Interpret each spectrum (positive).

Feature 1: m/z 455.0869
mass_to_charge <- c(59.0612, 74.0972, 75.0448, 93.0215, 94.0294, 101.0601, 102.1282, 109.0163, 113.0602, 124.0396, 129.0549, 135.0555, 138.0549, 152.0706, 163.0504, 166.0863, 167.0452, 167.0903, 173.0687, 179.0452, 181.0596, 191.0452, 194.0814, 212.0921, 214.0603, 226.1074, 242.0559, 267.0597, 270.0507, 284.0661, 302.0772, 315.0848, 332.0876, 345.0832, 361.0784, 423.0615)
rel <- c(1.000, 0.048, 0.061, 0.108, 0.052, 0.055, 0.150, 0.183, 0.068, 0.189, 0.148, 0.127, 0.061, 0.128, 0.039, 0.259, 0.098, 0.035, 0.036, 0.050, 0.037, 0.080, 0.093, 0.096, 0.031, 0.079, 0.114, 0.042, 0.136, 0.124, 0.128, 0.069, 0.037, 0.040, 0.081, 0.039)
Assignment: Ranked ion formulas (unconfirmed): C17H19N4O9S+, score 0.24. Fragments with one fitting formula: 102.1282 C6H16N+, 75.0448 C3H7O2+, 59.0612 C2H7N2+. It comes off at 0.8 min.

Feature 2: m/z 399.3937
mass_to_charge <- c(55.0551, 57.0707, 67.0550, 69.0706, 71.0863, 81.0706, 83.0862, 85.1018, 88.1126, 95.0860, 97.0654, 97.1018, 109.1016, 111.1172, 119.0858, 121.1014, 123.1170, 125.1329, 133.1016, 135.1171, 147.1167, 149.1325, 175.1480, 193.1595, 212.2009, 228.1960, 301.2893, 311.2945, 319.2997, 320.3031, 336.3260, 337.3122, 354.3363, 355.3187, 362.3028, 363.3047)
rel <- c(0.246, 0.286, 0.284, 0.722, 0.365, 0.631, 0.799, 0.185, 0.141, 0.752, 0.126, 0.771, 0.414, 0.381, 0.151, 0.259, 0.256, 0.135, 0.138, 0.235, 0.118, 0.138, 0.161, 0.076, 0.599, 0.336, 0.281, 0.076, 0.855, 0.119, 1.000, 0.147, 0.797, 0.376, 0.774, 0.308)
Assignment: Ranked ion formulas (unconfirmed): C24H51N2O2+, score 0.29. Losses from the precursor: C2H7N to 354.3363. Fragments with one fitting formula: 149.1325 C11H17+, 135.1171 C10H15+, 133.1016 C10H13+, 125.1329 C9H17+, 123.1170 C9H15+, 121.1014 C9H13+, 119.0858 C9H11+, 111.1172 C8H15+, 109.1016 C8H13+, 97.1018 C7H13+, 95.0860 C7H11+, 88.1126 C5H14N+, 85.1018 C6H13+, 83.0862 C6H11+, 81.0706 C6H9+, 71.0863 C5H11+, 69.0706 C5H9+, 67.0550 C5H7+, 57.0707 C4H9+, 55.0551 C4H7+. It comes off at 2.3 min.

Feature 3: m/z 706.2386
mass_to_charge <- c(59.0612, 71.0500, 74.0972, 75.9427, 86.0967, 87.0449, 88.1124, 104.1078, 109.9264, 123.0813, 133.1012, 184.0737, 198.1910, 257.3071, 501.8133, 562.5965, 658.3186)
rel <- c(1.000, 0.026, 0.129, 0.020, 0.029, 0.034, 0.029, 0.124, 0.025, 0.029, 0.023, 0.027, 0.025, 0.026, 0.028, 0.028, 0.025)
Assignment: Fragments with one fitting formula: 104.1078 C5H14NO+, 74.0972 C4H12N+, 59.0612 C2H7N2+. It comes off at 1.2 min.

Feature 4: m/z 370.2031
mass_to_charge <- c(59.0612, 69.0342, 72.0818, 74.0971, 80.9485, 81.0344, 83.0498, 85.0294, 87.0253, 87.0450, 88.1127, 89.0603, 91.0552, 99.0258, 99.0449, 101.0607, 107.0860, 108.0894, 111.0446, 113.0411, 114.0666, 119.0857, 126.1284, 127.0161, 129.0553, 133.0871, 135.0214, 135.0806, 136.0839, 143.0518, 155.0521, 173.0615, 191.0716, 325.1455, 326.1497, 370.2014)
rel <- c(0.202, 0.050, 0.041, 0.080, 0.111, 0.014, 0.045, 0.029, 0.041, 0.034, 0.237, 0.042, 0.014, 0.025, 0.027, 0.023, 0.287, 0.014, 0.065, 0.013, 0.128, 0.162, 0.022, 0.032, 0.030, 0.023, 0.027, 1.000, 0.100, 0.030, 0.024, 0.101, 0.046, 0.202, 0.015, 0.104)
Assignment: Best ion formula, uncertain: C22H28NO4+. It comes off at 0.8 min.
Assigned peaks: 69.0342: C4H5O+; 72.0818: C4H10N+; 74.0971: C4H12N+; 83.0498: C5H7O+; 88.1127: C5H14N+; 107.0860: C8H11+; 111.0446: C6H7O2+; 119.0857: C9H11+; 135.0806: C9H11O+; 173.0615: C11H9O2+; 191.0716: C11H11O3+; 325.1455: C20H21O4+ (C2H7N lost); 370.2014: precursor

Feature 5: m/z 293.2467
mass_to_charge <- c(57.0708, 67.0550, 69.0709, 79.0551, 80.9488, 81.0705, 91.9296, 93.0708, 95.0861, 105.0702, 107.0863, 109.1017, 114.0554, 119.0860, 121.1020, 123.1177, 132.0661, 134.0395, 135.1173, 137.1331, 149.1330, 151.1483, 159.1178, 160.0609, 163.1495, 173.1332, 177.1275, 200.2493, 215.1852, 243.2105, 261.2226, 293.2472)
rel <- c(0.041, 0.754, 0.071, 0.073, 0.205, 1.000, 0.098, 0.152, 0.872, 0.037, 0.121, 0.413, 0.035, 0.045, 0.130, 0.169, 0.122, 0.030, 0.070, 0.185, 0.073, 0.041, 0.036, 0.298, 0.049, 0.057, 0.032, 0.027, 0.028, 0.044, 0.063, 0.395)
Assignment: Likely the lipid FA 18:3 methyl ester (C19H32O2, [M+H]+). It comes off at 1.9 min.
Assigned peaks: 57.0708: C4H9+; 67.0550: C5H7+; 69.0709: C5H9+; 79.0551: C6H7+; 81.0705: C6H9+; 93.0708: C7H9+; 95.0861: C7H11+; 107.0863: C8H11+; 109.1017: C8H13+; 119.0860: C9H11+; 121.1020: C9H13+; 123.1177: C9H15+; 135.1173: C10H15+; 137.1331: C10H17+; 149.1330: C11H17+; 151.1483: C11H19+; 163.1495: C12H19+; 243.2105: C18H27+ (CH6O2 lost); 261.2226: C18H29O+ (CH4O lost); 293.2472: precursor

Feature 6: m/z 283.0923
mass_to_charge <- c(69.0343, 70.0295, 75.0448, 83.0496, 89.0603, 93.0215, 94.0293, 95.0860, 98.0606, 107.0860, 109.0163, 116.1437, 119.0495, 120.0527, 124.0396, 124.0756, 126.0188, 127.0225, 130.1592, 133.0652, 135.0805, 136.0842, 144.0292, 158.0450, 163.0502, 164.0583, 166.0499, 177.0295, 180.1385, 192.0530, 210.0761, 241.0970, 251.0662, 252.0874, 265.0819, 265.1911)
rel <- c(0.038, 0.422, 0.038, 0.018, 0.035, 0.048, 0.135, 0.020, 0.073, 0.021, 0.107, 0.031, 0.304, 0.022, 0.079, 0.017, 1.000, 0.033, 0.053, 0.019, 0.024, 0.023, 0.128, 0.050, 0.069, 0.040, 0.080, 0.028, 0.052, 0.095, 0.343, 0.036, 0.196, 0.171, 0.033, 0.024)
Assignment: Likely formula C12H14N2O6 ([M+H]+, ion C12H15N2O6+). It comes off at 0.8 min.
Assigned peaks: 70.0295: C3H4NO+; 94.0293: C5H4NO+; 98.0606: C5H8NO+; 109.0163: C5H3NO2+•; 119.0495: C8H7O+; 124.0396: C6H6NO2+; 126.0188: C5H4NO3+; 144.0292: C5H6NO4+; 158.0450: C6H8NO4+; 163.0502: C8H7N2O2+; 166.0499: C8H8NO3+; 210.0761: C10H12NO4+ (C2H3NO2 lost); 251.0662: C11H11N2O5+ (CH4O lost)

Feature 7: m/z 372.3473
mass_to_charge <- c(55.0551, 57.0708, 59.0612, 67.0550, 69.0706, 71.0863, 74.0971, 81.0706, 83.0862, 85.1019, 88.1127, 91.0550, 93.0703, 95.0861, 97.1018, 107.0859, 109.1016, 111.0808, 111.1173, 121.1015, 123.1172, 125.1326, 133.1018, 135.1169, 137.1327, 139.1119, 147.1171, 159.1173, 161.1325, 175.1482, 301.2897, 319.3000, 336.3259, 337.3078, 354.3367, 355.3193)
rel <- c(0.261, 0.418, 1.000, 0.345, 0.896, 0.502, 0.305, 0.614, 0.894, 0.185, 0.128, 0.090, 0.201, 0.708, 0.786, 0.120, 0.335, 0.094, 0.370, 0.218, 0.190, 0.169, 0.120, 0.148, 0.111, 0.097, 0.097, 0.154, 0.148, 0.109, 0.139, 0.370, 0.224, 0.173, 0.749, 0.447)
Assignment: Ion formula C22H46NO3+; adduct and structure open. It comes off at 1.3 min.
Assigned peaks: 55.0551: C4H7+; 57.0708: C4H9+; 67.0550: C5H7+; 69.0706: C5H9+; 71.0863: C5H11+; 81.0706: C6H9+; 83.0862: C6H11+; 85.1019: C6H13+; 91.0550: C7H7+; 93.0703: C7H9+; 95.0861: C7H11+; 97.1018: C7H13+; 107.0859: C8H11+; 109.1016: C8H13+; 111.0808: C7H11O+; 111.1173: C8H15+; 121.1015: C9H13+; 123.1172: C9H15+; 125.1326: C9H17+; 133.1018: C10H13+; 135.1169: C10H15+; 137.1327: C10H17+; 139.1119: C9H15O+; 147.1171: C11H15+; 159.1173: C12H15+; 161.1325: C12H17+; 175.1482: C13H19+; 301.2897: C22H37+ (H9NO3 lost); 319.3000: C22H39O+ (2 H2O + NH3 lost); 336.3259: C22H42NO+ (2 H2O lost); 354.3367: C22H44NO2+ (H2O lost); 355.3193: C22H43O3+ (NH3 lost)

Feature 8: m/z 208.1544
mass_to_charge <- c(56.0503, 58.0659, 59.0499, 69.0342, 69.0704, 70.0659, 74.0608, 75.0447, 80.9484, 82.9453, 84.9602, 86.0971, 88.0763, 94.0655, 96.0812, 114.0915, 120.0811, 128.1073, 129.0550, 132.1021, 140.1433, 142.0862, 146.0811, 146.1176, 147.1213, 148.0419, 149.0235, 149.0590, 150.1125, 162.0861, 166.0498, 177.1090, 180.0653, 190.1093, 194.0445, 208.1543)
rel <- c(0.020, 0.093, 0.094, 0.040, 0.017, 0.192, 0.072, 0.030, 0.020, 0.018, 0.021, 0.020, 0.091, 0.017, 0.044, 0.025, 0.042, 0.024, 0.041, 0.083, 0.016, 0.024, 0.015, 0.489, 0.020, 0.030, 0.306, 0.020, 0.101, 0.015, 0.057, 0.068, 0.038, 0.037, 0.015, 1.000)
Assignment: Likely formula C9H21NO4 ([M+H]+, ion C9H22NO4+). It comes off at 0.8 min.
Assigned peaks: 56.0503: C3H6N+; 58.0659: C3H8N+; 59.0499: C3H7O+; 69.0342: C4H5O+; 70.0659: C4H8N+; 74.0608: C3H8NO+; 75.0447: C3H7O2+; 86.0971: C5H12N+; 88.0763: C4H10NO+; 96.0812: C6H10N+; 114.0915: C6H12NO+ (C3H10O3 lost); 120.0811: C8H10N+ (CH12O4 lost); 128.1073: C7H14NO+ (C2H8O3 lost); 132.1021: C6H14NO2+ (C3H8O2 lost); 142.0862: C7H12NO2+ (C2H10O2 lost); 146.1176: C7H16NO2+ (C2H6O2 lost); 150.1125: C6H16NO3+ (C3H6O lost); 208.1543: precursor

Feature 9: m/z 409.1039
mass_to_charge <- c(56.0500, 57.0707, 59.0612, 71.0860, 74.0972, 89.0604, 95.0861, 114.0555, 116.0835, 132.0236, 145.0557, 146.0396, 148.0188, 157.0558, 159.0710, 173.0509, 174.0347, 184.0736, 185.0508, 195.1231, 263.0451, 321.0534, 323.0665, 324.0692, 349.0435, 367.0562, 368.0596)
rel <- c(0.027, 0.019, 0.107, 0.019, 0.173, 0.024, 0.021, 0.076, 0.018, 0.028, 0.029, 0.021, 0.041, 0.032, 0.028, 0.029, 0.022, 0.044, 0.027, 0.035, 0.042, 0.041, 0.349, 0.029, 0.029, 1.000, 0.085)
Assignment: Fragments with one fitting formula: 114.0555 C5H8NO2+, 74.0972 C4H12N+, 59.0612 C2H7N2+. It comes off at 3.0 min.

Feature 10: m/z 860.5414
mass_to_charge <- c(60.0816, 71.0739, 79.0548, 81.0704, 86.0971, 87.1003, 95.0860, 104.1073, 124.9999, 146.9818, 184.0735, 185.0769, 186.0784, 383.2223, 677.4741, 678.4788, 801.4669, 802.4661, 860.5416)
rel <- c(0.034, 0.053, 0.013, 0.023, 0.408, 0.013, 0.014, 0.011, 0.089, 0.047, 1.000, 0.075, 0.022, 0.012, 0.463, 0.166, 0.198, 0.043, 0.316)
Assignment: Losses from the precursor: C3H9N to 801.4669. Fragments with one fitting formula: 86.0971 C5H12N+. It comes off at 3.3 min.

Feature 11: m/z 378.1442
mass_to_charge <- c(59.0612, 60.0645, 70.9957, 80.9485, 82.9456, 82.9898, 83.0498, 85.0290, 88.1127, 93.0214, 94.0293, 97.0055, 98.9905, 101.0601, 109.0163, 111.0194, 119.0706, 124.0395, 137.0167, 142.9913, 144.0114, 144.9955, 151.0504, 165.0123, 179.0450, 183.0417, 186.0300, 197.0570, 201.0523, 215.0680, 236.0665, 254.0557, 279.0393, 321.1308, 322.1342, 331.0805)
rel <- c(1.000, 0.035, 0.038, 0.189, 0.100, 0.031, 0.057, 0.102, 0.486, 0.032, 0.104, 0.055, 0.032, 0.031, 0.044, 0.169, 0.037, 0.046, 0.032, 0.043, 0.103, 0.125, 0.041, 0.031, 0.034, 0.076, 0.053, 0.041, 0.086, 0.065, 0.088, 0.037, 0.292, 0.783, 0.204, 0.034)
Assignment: Ranked ion formulas (unconfirmed): C19H19F3N3O2+, score 0.17. Fragments with one fitting formula: 88.1127 C5H14N+, 85.0290 C4H5O2+, 59.0612 C2H7N2+. It comes off at 0.7 min.

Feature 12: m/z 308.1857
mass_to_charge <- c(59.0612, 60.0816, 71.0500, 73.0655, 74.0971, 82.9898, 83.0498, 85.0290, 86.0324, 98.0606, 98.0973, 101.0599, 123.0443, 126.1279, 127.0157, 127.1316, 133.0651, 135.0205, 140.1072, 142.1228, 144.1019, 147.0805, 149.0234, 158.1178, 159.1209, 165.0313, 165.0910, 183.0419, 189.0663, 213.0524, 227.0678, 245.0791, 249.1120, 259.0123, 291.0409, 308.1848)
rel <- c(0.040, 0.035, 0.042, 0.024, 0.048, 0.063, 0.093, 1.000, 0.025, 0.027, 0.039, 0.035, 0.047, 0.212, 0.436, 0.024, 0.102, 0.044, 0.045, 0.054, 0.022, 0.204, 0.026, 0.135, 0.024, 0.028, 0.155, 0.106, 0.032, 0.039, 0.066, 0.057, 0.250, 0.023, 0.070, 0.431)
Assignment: Likely formula C17H25NO4 ([M+H]+, ion C17H26NO4+). Class: Fatty Acyls. It comes off at 0.8 min.
Assigned peaks: 71.0500: C4H7O+; 74.0971: C4H12N+; 83.0498: C5H7O+; 85.0290: C4H5O2+; 123.0443: C7H7O2+; 126.1279: C8H16N+; 133.0651: C9H9O+; 140.1072: C8H14NO+; 142.1228: C8H16NO+; 147.0805: C10H11O+; 158.1178: C8H16NO2+; 165.0910: C10H13O2+; 249.1120: C14H17O4+ (C3H9N lost); 308.1848: precursor

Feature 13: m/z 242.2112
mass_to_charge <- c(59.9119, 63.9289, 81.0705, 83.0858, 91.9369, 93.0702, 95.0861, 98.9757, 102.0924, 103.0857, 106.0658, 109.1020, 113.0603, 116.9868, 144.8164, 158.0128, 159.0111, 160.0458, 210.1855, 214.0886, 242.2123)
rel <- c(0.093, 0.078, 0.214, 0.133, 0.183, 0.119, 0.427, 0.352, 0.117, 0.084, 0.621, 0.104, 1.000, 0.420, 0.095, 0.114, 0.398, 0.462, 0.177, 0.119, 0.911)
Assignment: Likely formula C14H27NO2 ([M+H]+, ion C14H28NO2+). It comes off at 3.2 min.
Assigned peaks: 81.0705: C6H9+; 83.0858: C6H11+; 93.0702: C7H9+; 95.0861: C7H11+; 102.0924: C5H12NO+; 106.0658: C7H8N+; 109.1020: C8H13+; 113.0603: C6H9O2+; 210.1855: C13H24NO+ (CH4O lost); 242.2123: precursor
Possible structures for C14H27NO2 [M+H]+ (probability): methyl (Z)-2-methyl-4-(octylamino)but-2-enoate, CCCCCCCCNCC=C(C)C(=O)OC 0.15; something else 0.85

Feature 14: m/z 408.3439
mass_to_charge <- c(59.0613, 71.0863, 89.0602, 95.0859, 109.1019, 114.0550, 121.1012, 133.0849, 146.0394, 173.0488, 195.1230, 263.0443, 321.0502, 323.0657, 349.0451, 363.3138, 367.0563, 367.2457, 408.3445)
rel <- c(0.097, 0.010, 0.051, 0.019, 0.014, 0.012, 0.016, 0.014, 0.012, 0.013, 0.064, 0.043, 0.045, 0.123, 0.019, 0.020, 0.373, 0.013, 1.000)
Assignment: Fragments with one fitting formula: 95.0859 C7H11+, 89.0602 C4H9O2+, 59.0613 C2H7N2+. It comes off at 1.7 min.

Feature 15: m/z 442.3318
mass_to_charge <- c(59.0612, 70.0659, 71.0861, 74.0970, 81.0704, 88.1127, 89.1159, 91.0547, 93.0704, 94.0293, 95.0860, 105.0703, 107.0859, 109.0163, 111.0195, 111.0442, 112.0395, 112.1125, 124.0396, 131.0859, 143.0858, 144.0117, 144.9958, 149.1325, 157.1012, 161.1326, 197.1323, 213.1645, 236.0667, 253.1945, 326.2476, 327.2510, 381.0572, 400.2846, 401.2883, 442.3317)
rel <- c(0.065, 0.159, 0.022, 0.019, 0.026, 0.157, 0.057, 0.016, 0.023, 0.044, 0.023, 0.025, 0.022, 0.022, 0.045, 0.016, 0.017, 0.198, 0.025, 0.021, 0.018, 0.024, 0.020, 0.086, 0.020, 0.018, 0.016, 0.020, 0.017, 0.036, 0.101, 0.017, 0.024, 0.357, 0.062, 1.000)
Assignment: Ranked ion formulas (unconfirmed): C28H44NO3+, score 0.56. If right, neutral C28H43NO3, [M+H]+. Assuming C28H44NO3+: fragments: 400.2846 C25H38NO3+, 326.2476 C22H32NO+, 253.1945 C19H25+, 213.1645 C16H21+, 197.1323 C15H17+, 161.1326 C12H17+, 157.1012 C12H13+, 149.1325 C11H17+, 143.0858 C11H11+, 131.0859 C10H11+, 124.0396 C6H6NO2+, 112.1125 C7H14N+, 112.0395 C5H6NO2+, 111.0442 C6H7O2+, 107.0859 C8H11+, 105.0703 C8H9+, 95.0860 C7H11+, 94.0293 C5H4NO+, 93.0704 C7H9+, 91.0547 C7H7+, 88.1127 C5H14N+, 81.0704 C6H9+, 74.0970 C4H12N+, 71.0861 C5H11+, 70.0659 C4H8N+. Losses from the precursor: C3H6 to 400.2846. It comes off at 0.7 min.

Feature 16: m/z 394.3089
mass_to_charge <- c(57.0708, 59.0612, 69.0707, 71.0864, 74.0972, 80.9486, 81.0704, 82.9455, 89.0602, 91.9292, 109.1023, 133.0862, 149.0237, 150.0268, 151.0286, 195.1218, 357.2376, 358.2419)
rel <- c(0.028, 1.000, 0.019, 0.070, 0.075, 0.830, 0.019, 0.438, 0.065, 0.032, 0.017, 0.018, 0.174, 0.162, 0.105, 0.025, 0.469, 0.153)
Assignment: Fragments with one fitting formula: 89.0602 C4H9O2+, 74.0972 C4H12N+, 71.0864 C5H11+, 59.0612 C2H7N2+. It comes off at 2.4 min.

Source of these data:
Organism or sample type: Homo sapiens
Study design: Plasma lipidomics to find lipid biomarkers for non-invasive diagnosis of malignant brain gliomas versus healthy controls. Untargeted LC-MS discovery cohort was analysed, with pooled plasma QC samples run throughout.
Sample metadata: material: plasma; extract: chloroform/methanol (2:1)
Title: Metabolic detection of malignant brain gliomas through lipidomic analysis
Keywords: Malignant brain gliomas, Lipidomics
Accession: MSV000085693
